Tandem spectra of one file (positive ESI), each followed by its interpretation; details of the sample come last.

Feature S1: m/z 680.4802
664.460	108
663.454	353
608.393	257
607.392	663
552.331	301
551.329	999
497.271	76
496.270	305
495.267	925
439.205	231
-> Likely Tris(2,4-di-tert-butylphenyl)phosphate, CC(C)(C)c1ccc(OP(=O)(Oc2ccc(C(C)(C)C)cc2C(C)(C)C)Oc2ccc(C(C)(C)C)cc2C(C)(C)C)c(C(C)(C)C)c1 (C42H63O4P, [M+NH4]+). Estimated probability 0.80. It comes off at 9.8 min.
Annotated peaks: 439.205: C26H32O4P+ | 495.267: C30H40O4P+ (C12H27N lost) | 551.329: C34H48O4P+ (C8H19N lost) | 607.392: C38H56O4P+ (C4H11N lost) | 663.454: C42H64O4P+ (NH3 lost)
Ranked candidates for C42H63O4P [M+NH4]+: Tris(2,4-di-tert-butylphenyl)phosphate, CC(C)(C)c1ccc(OP(=O)(Oc2ccc(C(C)(C)C)cc2C(C)(C)C)Oc2ccc(C(C)(C)C)cc2C(C)(C)C)c(C(C)(C)C)c1, p=80% | other, p=20%

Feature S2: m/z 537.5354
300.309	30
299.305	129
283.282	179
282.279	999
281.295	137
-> [M+H]+ of C34H68N2O2; a weak lead is N-[2-(hexadecanoylamino)ethyl]hexadecanamide, CCCCCCCCCCCCCCCC(=O)NCCNC(=O)CCCCCCCCCCCCCCC or something close to it. Likely class: Fatty Acyls. Estimated probability 0.55. It comes off at 9.9 min.
Annotated peaks: 281.295: C18H37N2+ | 282.279: C18H36NO+ | 299.305: C18H39N2O+
Ranked candidates for C34H68N2O2 [M+H]+: N-[2-(hexadecanoylamino)ethyl]hexadecanamide, CCCCCCCCCCCCCCCC(=O)NCCNC(=O)CCCCCCCCCCCCCCC, p=55% | other, p=45%

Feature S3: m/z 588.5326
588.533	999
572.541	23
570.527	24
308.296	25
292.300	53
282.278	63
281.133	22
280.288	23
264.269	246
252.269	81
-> Likely the lipid Cer 38:4;O2 (C38H69NO3, [M+H]+). Estimated probability 0.73. It comes off at 9.9 min.
Annotated peaks: 252.269: C17H34N+ | 264.269: C18H34N+ | 292.300: C20H38N+ | 308.296: C20H38NO+ | 570.527: C38H68NO2+ (H2O lost) | 588.533: C38H70NO3+ (precursor)

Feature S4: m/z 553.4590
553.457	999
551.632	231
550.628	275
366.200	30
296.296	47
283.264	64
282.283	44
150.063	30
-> Ion formula C35H62NaO3+; adduct and structure open. Another ion of the same compound would help confirm this. It comes off at 10.1 min.

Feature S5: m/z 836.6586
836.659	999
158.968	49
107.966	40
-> Likely the lipid HexCer 41:1;O3 (C47H91NO9, [M+Na]+). Another ion of the same compound would help confirm this. Estimated probability 0.85. It comes off at 10.2 min.

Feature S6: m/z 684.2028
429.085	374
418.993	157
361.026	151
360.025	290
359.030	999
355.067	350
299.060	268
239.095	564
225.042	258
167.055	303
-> Likely siloxane background ion. Estimated probability 0.95. It comes off at 10.2 min.

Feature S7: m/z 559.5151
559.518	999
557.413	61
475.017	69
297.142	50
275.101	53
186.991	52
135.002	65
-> Ion formula C34H68N2NaO2+; adduct and structure open. Another ion of the same compound would help confirm this. It comes off at 10.4 min.

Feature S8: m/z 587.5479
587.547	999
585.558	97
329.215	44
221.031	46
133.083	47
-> Ion formula C36H72N2NaO2+; adduct and structure open. Another ion of the same compound would help confirm this. It comes off at 10.5 min.

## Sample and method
Source given for the study: Chordata
Acquired on: maXis
Run details: method: C18 reverse phase, ESI positive, maXis Impact HD; health: no disease reported; material: feces (bile acid extract); animal group: mammal; extract: methanol (100%)
Study: TEST Bile Acids
